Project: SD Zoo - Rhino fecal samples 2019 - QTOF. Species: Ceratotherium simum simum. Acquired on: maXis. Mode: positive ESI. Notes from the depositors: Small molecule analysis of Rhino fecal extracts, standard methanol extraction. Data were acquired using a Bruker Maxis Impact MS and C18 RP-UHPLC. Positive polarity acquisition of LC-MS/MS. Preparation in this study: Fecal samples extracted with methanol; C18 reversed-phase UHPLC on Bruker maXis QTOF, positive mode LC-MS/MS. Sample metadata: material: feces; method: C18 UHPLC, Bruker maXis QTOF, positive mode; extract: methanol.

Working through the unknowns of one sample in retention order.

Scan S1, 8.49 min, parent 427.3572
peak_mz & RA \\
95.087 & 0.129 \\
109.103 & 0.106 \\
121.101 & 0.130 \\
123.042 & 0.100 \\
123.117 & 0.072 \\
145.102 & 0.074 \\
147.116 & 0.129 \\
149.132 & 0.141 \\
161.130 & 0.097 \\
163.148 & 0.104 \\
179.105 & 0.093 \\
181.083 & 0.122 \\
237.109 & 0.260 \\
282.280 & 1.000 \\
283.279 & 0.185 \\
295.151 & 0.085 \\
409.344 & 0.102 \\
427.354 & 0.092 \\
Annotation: Best ion formula, uncertain: C29H47O2+. This ion alone may not settle the call. Some main peaks are unassigned, so the spectrum may be mixed.

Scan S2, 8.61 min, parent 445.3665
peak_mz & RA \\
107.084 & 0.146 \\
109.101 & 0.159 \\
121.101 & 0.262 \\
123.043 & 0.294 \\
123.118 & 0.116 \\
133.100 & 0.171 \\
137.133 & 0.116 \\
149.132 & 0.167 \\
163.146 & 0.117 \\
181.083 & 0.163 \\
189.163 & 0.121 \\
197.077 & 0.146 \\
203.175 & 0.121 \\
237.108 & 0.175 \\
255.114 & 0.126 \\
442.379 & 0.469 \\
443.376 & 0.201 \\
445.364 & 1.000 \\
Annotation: Low-mass fragments fit 149.132 C11H17+, 137.133 C10H17+, 121.101 C9H13+, 109.101 C8H13+. No formula scored well. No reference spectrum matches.

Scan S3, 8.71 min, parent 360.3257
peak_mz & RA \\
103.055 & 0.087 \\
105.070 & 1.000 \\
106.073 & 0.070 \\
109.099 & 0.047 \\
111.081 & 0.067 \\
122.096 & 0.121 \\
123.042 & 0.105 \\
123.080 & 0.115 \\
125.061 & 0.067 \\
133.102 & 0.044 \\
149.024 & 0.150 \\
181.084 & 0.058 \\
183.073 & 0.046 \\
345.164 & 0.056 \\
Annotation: Composition C24H42NO+; not identified further. This scan alone may not settle the call.
Assigned peaks: 103.055 C8H7+; 105.070 C8H9+; 111.081 C7H11O+; 122.096 C8H12N+; 123.080 C8H11O+; 133.102 C10H13+

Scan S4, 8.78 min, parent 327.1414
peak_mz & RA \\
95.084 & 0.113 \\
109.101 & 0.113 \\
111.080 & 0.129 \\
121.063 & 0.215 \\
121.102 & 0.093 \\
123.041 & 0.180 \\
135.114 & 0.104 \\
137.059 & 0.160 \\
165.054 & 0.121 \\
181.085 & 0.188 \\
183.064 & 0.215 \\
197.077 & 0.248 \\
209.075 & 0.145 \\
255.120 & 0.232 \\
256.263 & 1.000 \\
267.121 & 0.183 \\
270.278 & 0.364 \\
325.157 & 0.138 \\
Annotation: Best ion formula, uncertain: C14H24NaO7+. This spectrum alone may not be enough to confirm it.

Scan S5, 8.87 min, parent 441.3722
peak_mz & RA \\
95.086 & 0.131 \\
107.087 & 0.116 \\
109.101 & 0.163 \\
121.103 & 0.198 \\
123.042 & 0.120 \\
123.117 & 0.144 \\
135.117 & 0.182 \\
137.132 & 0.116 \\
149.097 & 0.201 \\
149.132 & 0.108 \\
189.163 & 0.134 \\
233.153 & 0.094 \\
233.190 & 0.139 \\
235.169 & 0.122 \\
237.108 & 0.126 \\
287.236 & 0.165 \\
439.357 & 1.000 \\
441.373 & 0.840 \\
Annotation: Likely formula C30H48O2 ([M+H]+, ion C30H49O2+). Likely class: Prenol lipids.
Assigned peaks: 95.086 C7H11+; 109.101 C8H13+; 123.117 C9H15+; 135.117 C10H15+; 137.132 C10H17+; 149.097 C10H13O+; 149.132 C11H17+; 189.163 C14H21+; 233.153 C15H21O2+; 233.190 C16H25O+; 235.169 C15H23O2+; 287.236 C20H31O+; 441.373 C30H49O2+ precursor

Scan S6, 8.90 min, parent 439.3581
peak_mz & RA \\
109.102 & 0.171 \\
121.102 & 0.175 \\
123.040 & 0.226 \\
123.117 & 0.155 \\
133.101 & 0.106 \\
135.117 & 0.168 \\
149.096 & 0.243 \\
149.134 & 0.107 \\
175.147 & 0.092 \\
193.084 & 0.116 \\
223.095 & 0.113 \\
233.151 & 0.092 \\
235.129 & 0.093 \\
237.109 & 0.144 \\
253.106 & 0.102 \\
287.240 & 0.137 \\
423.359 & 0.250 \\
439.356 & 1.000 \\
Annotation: Composition C30H47O2+; not identified further. This scan alone may not settle the call.

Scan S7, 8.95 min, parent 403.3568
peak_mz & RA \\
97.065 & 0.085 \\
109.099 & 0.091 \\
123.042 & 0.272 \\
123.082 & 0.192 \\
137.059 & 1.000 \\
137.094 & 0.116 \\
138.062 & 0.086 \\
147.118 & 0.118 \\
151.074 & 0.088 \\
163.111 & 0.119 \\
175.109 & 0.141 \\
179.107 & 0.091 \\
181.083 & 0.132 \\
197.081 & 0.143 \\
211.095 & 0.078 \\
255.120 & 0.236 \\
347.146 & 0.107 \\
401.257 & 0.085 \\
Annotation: Likely formula C27H46O2 ([M+H]+, ion C27H47O2+).

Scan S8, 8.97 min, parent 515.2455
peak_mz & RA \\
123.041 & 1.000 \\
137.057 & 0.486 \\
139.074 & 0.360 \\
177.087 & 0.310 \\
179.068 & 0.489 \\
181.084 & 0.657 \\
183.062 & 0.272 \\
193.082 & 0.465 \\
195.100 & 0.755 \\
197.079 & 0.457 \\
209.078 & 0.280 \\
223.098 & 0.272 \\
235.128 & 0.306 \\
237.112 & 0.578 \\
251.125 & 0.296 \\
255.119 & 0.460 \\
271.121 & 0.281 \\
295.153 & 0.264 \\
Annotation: Best ion formula, uncertain: C21H35N6O9+. This spectrum alone may not be enough to confirm it.
Assigned peaks: 139.074 C8H11O2+; 251.125 C10H15N6O2+; 271.121 C16H17NO3+•
